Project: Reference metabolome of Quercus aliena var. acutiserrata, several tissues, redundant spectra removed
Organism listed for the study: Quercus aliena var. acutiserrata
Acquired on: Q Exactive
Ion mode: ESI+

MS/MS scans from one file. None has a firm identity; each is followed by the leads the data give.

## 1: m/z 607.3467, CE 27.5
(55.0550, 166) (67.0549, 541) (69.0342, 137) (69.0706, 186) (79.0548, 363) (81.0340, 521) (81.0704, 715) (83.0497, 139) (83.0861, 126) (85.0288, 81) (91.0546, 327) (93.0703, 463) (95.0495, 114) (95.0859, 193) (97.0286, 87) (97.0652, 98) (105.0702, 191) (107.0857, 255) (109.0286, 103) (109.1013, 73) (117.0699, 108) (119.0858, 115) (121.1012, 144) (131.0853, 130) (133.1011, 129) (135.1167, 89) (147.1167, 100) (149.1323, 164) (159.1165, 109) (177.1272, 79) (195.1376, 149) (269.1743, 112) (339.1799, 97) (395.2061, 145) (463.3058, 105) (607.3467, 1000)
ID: Tentative composition C33H51O10+.
Peak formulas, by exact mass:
- 607.3467: precursor
- 463.3058: C27H43O6+
- 395.2061: C21H31O7+
- 339.1799: C18H27O6+
- 269.1743: C15H25O4+
- 195.1376: C12H19O2+
- 177.1272: C12H17O+
- 159.1165: C12H15+
- 149.1323: C11H17+
- 147.1167: C11H15+
- 135.1167: C10H15+
- 133.1011: C10H13+
- 131.0853: C10H11+
- 121.1012: C9H13+
- 119.0858: C9H11+
- 117.0699: C9H9+
- 109.1013: C8H13+
- 109.0286: C6H5O2+
- 107.0857: C8H11+
- 105.0702: C8H9+
- 97.0652: C6H9O+
- 97.0286: C5H5O2+
- 95.0859: C7H11+
- 95.0495: C6H7O+
- 93.0703: C7H9+
- 91.0546: C7H7+
- 85.0288: C4H5O2+
- 83.0861: C6H11+
- 83.0497: C5H7O+
- 81.0704: C6H9+
- 81.0340: C5H5O+
- 79.0548: C6H7+
- 69.0706: C5H9+
- 69.0342: C4H5O+
- 67.0549: C5H7+
- 55.0550: C4H7+

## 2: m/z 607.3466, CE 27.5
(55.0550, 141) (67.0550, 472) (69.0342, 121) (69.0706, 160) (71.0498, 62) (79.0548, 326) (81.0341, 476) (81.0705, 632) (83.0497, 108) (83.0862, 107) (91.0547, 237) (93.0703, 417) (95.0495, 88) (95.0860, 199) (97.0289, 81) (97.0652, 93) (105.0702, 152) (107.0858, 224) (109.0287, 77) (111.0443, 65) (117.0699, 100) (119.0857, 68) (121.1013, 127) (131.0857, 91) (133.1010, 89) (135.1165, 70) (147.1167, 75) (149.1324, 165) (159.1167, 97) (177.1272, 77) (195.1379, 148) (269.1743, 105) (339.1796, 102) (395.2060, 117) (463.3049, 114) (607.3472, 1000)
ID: Tentative composition C33H51O10+.
Peak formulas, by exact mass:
- 607.3472: precursor
- 463.3049: C27H43O6+
- 395.2060: C21H31O7+
- 339.1796: C18H27O6+
- 269.1743: C15H25O4+
- 195.1379: C12H19O2+
- 177.1272: C12H17O+
- 159.1167: C12H15+
- 149.1324: C11H17+
- 147.1167: C11H15+
- 135.1165: C10H15+
- 133.1010: C10H13+
- 131.0857: C10H11+
- 121.1013: C9H13+
- 119.0857: C9H11+
- 117.0699: C9H9+
- 111.0443: C6H7O2+
- 109.0287: C6H5O2+
- 107.0858: C8H11+
- 105.0702: C8H9+
- 97.0652: C6H9O+
- 97.0289: C5H5O2+
- 95.0860: C7H11+
- 95.0495: C6H7O+
- 93.0703: C7H9+
- 91.0547: C7H7+
- 83.0862: C6H11+
- 83.0497: C5H7O+
- 81.0705: C6H9+
- 81.0341: C5H5O+
- 79.0548: C6H7+
- 71.0498: C4H7O+
- 69.0706: C5H9+
- 69.0342: C4H5O+
- 67.0550: C5H7+
- 55.0550: C4H7+

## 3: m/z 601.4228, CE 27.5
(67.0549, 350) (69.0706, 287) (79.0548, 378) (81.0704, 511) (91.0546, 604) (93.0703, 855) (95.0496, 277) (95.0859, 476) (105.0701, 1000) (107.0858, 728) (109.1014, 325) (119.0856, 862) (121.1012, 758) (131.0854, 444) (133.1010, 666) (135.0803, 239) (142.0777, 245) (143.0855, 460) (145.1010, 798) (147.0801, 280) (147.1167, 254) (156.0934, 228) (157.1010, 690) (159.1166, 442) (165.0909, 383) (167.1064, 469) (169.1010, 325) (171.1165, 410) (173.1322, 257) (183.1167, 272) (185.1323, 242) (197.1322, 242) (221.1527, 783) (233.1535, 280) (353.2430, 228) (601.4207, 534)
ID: Small ions: 173.1322 C13H17+, 171.1165 C13H15+, 169.1010 C13H13+, 159.1166 C12H15+, 157.1010 C12H13+, 147.1167 C11H15+, 147.0801 C10H11O+, 145.1010 C11H13+, 143.0855 C11H11+, 135.0803 C9H11O+, 133.1010 C10H13+, 131.0854 C10H11+, 121.1012 C9H13+, 119.0856 C9H11+, 109.1014 C8H13+, 107.0858 C8H11+, 105.0701 C8H9+, 95.0859 C7H11+, 95.0496 C6H7O+, 93.0703 C7H9+, 91.0546 C7H7+, 81.0704 C6H9+, 79.0548 C6H7+. Often a marker: 91.0546 (benzyl or tropylium); isomers are possible. Formula candidates: C40H57O4+, score 0.20. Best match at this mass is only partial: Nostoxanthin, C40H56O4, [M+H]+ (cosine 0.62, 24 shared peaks).

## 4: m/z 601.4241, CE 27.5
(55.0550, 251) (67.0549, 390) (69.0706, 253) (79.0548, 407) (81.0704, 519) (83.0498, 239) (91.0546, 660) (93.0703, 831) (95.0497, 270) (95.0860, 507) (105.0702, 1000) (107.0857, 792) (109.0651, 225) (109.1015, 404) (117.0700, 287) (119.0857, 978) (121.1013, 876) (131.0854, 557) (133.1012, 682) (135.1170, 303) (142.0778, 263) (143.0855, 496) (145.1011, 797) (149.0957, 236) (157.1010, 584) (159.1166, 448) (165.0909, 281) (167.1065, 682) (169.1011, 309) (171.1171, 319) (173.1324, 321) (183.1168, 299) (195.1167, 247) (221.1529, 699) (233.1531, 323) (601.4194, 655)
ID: Formula candidates: C40H57O4+, score 0.78. Top candidate: [M+H]+ of C40H56O4. Assuming C40H57O4+: fragment formulas: 233.1531 C15H21O2+, 221.1529 C14H21O2+, 195.1167 C15H15+, 183.1168 C14H15+, 173.1324 C13H17+, 171.1171 C13H15+, 169.1011 C13H13+, 167.1065 C10H15O2+, 165.0909 C10H13O2+, 159.1166 C12H15+, 157.1010 C12H13+, 149.0957 C10H13O+, 145.1011 C11H13+, 143.0855 C11H11+, 135.1170 C10H15+, 133.1012 C10H13+, 131.0854 C10H11+, 121.1013 C9H13+, 119.0857 C9H11+, 117.0700 C9H9+, 109.1015 C8H13+, 109.0651 C7H9O+, 107.0857 C8H11+, 105.0702 C8H9+, 95.0860 C7H11+, 95.0497 C6H7O+, 93.0703 C7H9+, 91.0546 C7H7+, 83.0498 C5H7O+, 81.0704 C6H9+, 79.0548 C6H7+, 69.0706 C5H9+, 67.0549 C5H7+, 55.0550 C4H7+. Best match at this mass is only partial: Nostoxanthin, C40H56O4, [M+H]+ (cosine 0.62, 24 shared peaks).

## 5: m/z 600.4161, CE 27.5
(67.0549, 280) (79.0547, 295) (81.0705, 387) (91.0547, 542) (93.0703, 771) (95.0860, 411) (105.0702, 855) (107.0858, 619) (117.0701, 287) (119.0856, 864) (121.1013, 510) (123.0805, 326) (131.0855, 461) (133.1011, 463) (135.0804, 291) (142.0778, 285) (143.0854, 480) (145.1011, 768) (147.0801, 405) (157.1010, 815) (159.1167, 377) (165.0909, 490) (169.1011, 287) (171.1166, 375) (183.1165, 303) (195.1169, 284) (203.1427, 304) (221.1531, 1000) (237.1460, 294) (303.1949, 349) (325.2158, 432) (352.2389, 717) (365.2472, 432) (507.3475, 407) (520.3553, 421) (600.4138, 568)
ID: Small ions: 171.1166 C13H15+, 169.1011 C13H13+, 159.1167 C12H15+, 157.1010 C12H13+, 147.0801 C10H11O+, 145.1011 C11H13+, 143.0854 C11H11+, 135.0804 C9H11O+, 133.1011 C10H13+, 131.0855 C10H11+, 123.0805 C8H11O+, 121.1013 C9H13+, 119.0856 C9H11+, 117.0701 C9H9+, 107.0858 C8H11+, 105.0702 C8H9+, 95.0860 C7H11+, 93.0703 C7H9+, 91.0547 C7H7+, 81.0705 C6H9+, 79.0547 C6H7+. Often a marker: 91.0547 (benzyl or tropylium); isomers are possible. Formula candidates: C36H59NO4P+, score 0.12. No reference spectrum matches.

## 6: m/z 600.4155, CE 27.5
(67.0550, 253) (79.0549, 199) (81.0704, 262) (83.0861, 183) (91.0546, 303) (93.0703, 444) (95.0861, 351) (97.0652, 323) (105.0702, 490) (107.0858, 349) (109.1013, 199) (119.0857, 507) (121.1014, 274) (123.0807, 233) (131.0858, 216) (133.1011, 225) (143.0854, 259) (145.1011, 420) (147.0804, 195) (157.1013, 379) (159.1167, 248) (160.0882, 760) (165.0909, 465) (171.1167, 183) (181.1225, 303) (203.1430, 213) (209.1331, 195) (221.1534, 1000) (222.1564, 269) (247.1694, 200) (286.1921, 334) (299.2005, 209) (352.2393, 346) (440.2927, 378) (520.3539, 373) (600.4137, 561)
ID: Small ions: 171.1167 C13H15+, 159.1167 C12H15+, 157.1013 C12H13+, 145.1011 C11H13+, 143.0854 C11H11+, 133.1011 C10H13+, 131.0858 C10H11+, 123.0807 C8H11O+, 121.1014 C9H13+, 119.0857 C9H11+, 109.1013 C8H13+, 107.0858 C8H11+, 105.0702 C8H9+, 97.0652 C6H9O+, 95.0861 C7H11+, 93.0703 C7H9+, 91.0546 C7H7+, 83.0861 C6H11+, 81.0704 C6H9+, 79.0549 C6H7+. Often a marker: 91.0546 (benzyl or tropylium); isomers are possible. No formula scored well. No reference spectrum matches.

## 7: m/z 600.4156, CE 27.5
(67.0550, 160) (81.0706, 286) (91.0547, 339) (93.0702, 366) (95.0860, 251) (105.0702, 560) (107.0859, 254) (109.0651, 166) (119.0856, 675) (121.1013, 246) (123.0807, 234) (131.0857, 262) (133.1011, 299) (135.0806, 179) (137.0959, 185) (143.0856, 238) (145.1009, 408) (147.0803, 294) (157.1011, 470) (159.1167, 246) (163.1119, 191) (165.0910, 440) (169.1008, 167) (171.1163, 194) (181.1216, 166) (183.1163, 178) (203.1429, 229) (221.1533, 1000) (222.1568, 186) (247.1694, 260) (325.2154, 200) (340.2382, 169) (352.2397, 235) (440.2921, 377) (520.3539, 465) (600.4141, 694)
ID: Small ions: 169.1008 C13H13+, 163.1119 C11H15O+, 159.1167 C12H15+, 157.1011 C12H13+, 145.1009 C11H13+, 143.0856 C11H11+, 137.0959 C9H13O+, 135.0806 C9H11O+, 133.1011 C10H13+, 131.0857 C10H11+, 123.0807 C8H11O+, 121.1013 C9H13+, 119.0856 C9H11+, 109.0651 C7H9O+, 107.0859 C8H11+, 105.0702 C8H9+, 95.0860 C7H11+, 93.0702 C7H9+, 91.0547 C7H7+. Often a marker: 91.0547 (benzyl or tropylium); isomers are possible. No formula scored well. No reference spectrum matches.

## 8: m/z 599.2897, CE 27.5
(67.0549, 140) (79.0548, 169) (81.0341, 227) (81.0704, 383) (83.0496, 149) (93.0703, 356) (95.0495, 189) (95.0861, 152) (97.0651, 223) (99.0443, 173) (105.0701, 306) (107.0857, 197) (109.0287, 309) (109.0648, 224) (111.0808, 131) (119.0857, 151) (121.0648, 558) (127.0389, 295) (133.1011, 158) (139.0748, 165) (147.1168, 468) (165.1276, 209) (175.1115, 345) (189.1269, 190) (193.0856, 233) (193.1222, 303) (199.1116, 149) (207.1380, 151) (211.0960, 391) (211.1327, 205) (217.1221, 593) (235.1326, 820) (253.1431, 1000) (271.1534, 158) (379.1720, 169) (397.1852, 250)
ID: Formula candidates: C26H47O15+, score 0.85; C39H39N2O4+, score 0.13. Top candidate: [M+H]+ of C26H46O15. Assuming C26H47O15+: main product ions: 271.1534 C14H23O5+, 253.1431 C14H21O4+, 235.1326 C14H19O3+, 217.1221 C14H17O2+, 211.1327 C12H19O3+, 211.0960 C11H15O4+, 207.1380 C13H19O2+, 199.1116 C14H15O+, 193.1222 C12H17O2+, 193.0856 C11H13O3+, 189.1269 C13H17O+, 175.1115 C12H15O+, 165.1276 C11H17O+, 147.1168 C11H15+, 139.0748 C8H11O2+, 133.1011 C10H13+, 127.0389 C6H7O3+, 121.0648 C8H9O+, 119.0857 C9H11+, 111.0808 C7H11O+, 109.0648 C7H9O+, 109.0287 C6H5O2+, 107.0857 C8H11+, 105.0701 C8H9+, 99.0443 C5H7O2+, 97.0651 C6H9O+, 95.0861 C7H11+, 95.0495 C6H7O+, 93.0703 C7H9+, 83.0496 C5H7O+, 81.0704 C6H9+, 81.0341 C5H5O+, 79.0548 C6H7+, 67.0549 C5H7+. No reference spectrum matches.

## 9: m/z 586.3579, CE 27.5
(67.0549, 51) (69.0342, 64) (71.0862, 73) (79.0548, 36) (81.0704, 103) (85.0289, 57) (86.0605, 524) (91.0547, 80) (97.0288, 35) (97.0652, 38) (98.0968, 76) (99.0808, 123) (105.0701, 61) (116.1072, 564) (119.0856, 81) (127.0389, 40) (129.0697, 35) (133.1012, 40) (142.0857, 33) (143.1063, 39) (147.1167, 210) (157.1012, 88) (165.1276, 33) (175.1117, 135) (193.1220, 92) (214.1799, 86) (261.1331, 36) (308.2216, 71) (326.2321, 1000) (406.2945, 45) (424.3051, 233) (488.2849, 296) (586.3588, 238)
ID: Tentative composition C30H52NO10+.
Peak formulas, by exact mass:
- 586.3588: precursor
- 488.2849: C24H42NO9+ (C6H10O lost)
- 424.3051: C24H42NO5+
- 406.2945: C24H40NO4+
- 326.2321: C18H32NO4+
- 308.2216: C18H30NO3+
- 214.1799: C12H24NO2+
- 193.1220: C12H17O2+
- 175.1117: C12H15O+
- 157.1012: C12H13+
- 147.1167: C11H15+
- 133.1012: C10H13+
- 127.0389: C6H7O3+
- 119.0856: C9H11+
- 116.1072: C6H14NO+
- 105.0701: C8H9+
- 99.0808: C6H11O+
- 98.0968: C6H12N+
- 91.0547: C7H7+
- 86.0605: C4H8NO+
- 85.0289: C4H5O2+
- 81.0704: C6H9+
- 71.0862: C5H11+
- 69.0342: C4H5O+
- 67.0549: C5H7+

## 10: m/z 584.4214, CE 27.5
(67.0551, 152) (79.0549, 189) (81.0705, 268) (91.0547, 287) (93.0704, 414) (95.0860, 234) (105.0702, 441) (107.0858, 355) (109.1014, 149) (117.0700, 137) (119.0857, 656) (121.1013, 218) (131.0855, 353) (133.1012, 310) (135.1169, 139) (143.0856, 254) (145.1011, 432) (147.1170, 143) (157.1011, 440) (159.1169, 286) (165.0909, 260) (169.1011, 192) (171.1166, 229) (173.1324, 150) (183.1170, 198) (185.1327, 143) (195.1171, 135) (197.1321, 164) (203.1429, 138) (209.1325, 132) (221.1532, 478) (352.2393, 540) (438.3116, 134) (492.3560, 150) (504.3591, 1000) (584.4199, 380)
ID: Small ions: 173.1324 C13H17+, 171.1166 C13H15+, 169.1011 C13H13+, 159.1169 C12H15+, 157.1011 C12H13+, 147.1170 C11H15+, 145.1011 C11H13+, 143.0856 C11H11+, 135.1169 C10H15+, 133.1012 C10H13+, 131.0855 C10H11+, 121.1013 C9H13+, 119.0857 C9H11+, 117.0700 C9H9+, 109.1014 C8H13+, 107.0858 C8H11+, 105.0702 C8H9+, 95.0860 C7H11+, 93.0704 C7H9+, 91.0547 C7H7+, 81.0705 C6H9+, 79.0549 C6H7+. Often a marker: 91.0547 (benzyl or tropylium); isomers are possible. Formula candidates: C36H59NO3P+, score 0.10. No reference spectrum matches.

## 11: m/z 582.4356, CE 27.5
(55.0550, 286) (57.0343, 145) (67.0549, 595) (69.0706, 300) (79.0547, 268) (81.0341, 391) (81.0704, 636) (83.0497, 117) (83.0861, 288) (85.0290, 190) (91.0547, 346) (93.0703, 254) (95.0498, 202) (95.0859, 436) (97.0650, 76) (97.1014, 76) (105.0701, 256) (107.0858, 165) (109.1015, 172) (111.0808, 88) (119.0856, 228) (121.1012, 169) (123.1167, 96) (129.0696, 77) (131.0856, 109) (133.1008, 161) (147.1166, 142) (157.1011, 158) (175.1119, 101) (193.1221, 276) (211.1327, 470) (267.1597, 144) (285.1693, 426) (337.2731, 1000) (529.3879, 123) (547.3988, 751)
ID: Tentative composition C33H60NO7+.
Peak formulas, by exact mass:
- 547.3988: C33H55O6+ (H2O + NH3 lost)
- 529.3879: C33H53O5+ (2 H2O + NH3 lost)
- 337.2731: C21H37O3+
- 285.1693: C15H25O5+
- 267.1597: C15H23O4+
- 211.1327: C12H19O3+
- 193.1221: C12H17O2+
- 175.1119: C12H15O+
- 157.1011: C12H13+
- 147.1166: C11H15+
- 133.1008: C10H13+
- 131.0856: C10H11+
- 129.0696: C10H9+
- 123.1167: C9H15+
- 121.1012: C9H13+
- 119.0856: C9H11+
- 111.0808: C7H11O+
- 109.1015: C8H13+
- 107.0858: C8H11+
- 105.0701: C8H9+
- 97.1014: C7H13+
- 97.0650: C6H9O+
- 95.0859: C7H11+
- 95.0498: C6H7O+
- 93.0703: C7H9+
- 91.0547: C7H7+
- 85.0290: C4H5O2+
- 83.0861: C6H11+
- 83.0497: C5H7O+
- 81.0704: C6H9+
- 81.0341: C5H5O+
- 79.0547: C6H7+
- 69.0706: C5H9+
- 67.0549: C5H7+
- 57.0343: C3H5O+
- 55.0550: C4H7+

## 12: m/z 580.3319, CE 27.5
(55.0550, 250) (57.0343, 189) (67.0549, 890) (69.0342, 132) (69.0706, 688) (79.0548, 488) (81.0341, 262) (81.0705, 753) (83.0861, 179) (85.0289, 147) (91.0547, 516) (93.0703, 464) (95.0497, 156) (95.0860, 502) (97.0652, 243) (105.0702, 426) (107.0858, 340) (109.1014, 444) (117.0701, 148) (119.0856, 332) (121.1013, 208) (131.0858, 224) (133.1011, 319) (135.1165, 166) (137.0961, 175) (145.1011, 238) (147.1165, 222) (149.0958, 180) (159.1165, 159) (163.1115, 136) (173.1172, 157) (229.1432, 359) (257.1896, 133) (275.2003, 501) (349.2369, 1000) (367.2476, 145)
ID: Small ions: 173.1172 C9H17O3+, 163.1115 C11H15O+, 159.1165 C12H15+, 149.0958 C10H13O+, 147.1165 C11H15+, 145.1011 C11H13+, 137.0961 C9H13O+, 135.1165 C10H15+, 133.1011 C10H13+, 131.0858 C10H11+, 121.1013 C9H13+, 119.0856 C9H11+, 117.0701 C9H9+, 109.1014 C8H13+, 107.0858 C8H11+, 105.0702 C8H9+, 97.0652 C6H9O+, 95.0860 C7H11+, 95.0497 C6H7O+, 93.0703 C7H9+, 91.0547 C7H7+, 85.0289 C4H5O2+, 83.0861 C6H11+, 81.0705 C6H9+, 81.0341 C5H5O+, 79.0548 C6H7+. Often a marker: 91.0547 (benzyl or tropylium); isomers are possible. No formula scored well. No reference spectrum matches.

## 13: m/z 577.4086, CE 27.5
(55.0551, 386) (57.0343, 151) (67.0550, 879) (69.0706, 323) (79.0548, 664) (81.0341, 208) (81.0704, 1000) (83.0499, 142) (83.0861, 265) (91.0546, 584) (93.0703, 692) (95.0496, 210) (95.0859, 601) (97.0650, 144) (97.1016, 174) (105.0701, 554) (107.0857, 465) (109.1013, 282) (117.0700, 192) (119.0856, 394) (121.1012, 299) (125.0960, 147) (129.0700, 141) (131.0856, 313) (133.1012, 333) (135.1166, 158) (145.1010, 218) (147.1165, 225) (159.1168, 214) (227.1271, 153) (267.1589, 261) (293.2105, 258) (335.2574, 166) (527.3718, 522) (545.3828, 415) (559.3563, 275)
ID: C34H57O7+; most likely C34H56O7 as [M+H]+. No structure assigned.
Peak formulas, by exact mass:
- 545.3828: C33H53O6+ (CH4O lost)
- 335.2574: C21H35O3+
- 293.2105: C18H29O3+
- 267.1589: C15H23O4+
- 227.1271: C12H19O4+
- 159.1168: C12H15+
- 147.1165: C11H15+
- 145.1010: C11H13+
- 135.1166: C10H15+
- 133.1012: C10H13+
- 131.0856: C10H11+
- 129.0700: C10H9+
- 125.0960: C8H13O+
- 121.1012: C9H13+
- 119.0856: C9H11+
- 117.0700: C9H9+
- 109.1013: C8H13+
- 107.0857: C8H11+
- 105.0701: C8H9+
- 97.1016: C7H13+
- 97.0650: C6H9O+
- 95.0859: C7H11+
- 95.0496: C6H7O+
- 93.0703: C7H9+
- 91.0546: C7H7+
- 83.0861: C6H11+
- 83.0499: C5H7O+
- 81.0704: C6H9+
- 81.0341: C5H5O+
- 79.0548: C6H7+
- 69.0706: C5H9+
- 67.0550: C5H7+
- 57.0343: C3H5O+
- 55.0551: C4H7+

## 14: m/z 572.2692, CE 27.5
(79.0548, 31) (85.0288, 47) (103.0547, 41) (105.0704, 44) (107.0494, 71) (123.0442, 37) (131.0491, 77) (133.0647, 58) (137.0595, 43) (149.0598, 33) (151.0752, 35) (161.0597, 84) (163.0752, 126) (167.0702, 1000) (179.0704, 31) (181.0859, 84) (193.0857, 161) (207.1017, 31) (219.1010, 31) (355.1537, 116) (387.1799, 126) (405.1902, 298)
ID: Tentatively Ssioriside, COc1cc(CC(CO)C(COC2OCC(O)C(O)C2O)Cc2cc(OC)c(O)c(OC)c2)cc(OC)c1O or a related isomer (C27H38O12, [M+NH4]+). Class: Lignan glycosides.
Possible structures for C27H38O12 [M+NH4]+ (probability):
- Ssioriside, COc1cc(CC(CO)C(COC2OCC(O)C(O)C2O)Cc2cc(OC)c(O)c(OC)c2)cc(OC)c1O, p=68%
- none of these, p=32%
Peak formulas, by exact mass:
- 405.1902: C22H29O7+
- 193.0857: C11H13O3+
- 181.0859: C10H13O3+
- 167.0702: C9H11O3+
- 163.0752: C10H11O2+
- 161.0597: C10H9O2+
- 137.0595: C8H9O2+
- 133.0647: C9H9O+
- 131.0491: C9H7O+
- 107.0494: C7H7O+
- 105.0704: C8H9+
- 103.0547: C8H7+
- 85.0288: C4H5O2+

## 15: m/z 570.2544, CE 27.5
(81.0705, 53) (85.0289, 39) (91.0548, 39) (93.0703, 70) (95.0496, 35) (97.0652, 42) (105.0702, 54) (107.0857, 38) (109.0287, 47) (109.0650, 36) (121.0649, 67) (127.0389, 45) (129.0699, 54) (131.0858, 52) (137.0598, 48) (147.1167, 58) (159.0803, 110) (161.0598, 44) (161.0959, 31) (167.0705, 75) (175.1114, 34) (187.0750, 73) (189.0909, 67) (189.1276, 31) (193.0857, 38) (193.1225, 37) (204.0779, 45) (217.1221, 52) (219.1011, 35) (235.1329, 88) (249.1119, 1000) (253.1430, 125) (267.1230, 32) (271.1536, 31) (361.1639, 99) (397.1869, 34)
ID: Tentatively COc1cc(C2c3c(cc(OC)c(O)c3OC)CC(CO)C2COC2OC(CO)C(O)C2O)cc(OC)c1O or a related isomer (C27H36O12, [M+NH4]+).
Possible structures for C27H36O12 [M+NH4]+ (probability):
- Lyoniside, COc1cc(C2c3c(cc(OC)c(O)c3OC)CC(CO)C2COC2OCC(O)C(O)C2O)cc(OC)c1O, p=30%
- COc1cc(C2c3c(cc(OC)c(O)c3OC)CC(CO)C2COC2OC(CO)C(O)C2O)cc(OC)c1O, p=4%
- none of these, p=66%
Peak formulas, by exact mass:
- 361.1639: C20H25O6+
- 253.1430: C14H21O4+
- 249.1119: C14H17O4+
- 235.1329: C14H19O3+
- 217.1221: C14H17O2+
- 189.0909: C12H13O2+
- 187.0750: C12H11O2+
- 167.0705: C9H11O3+
- 161.0598: C10H9O2+
- 159.0803: C11H11O+
- 147.1167: C11H15+
- 137.0598: C8H9O2+
- 131.0858: C10H11+
- 129.0699: C10H9+
- 127.0389: C6H7O3+
- 121.0649: C8H9O+
- 109.0287: C6H5O2+
- 105.0702: C8H9+
- 97.0652: C6H9O+
- 93.0703: C7H9+
- 81.0705: C6H9+
